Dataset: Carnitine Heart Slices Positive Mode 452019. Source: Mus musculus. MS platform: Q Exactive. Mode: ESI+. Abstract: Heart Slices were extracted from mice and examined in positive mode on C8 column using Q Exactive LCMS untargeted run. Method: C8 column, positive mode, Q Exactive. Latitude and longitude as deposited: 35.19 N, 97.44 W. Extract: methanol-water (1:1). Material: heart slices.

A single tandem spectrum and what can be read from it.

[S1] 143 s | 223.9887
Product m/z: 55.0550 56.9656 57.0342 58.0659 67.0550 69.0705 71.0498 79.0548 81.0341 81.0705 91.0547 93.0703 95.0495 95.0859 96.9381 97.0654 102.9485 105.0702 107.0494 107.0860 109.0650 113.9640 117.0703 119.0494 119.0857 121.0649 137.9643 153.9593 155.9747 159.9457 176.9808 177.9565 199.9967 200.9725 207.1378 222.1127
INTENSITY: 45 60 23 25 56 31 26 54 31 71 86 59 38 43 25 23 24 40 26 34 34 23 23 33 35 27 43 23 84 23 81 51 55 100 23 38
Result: Probably not a sample metabolite as such: iron adduct ion, FeC8H7N3Na+. This scan alone may not settle the call.
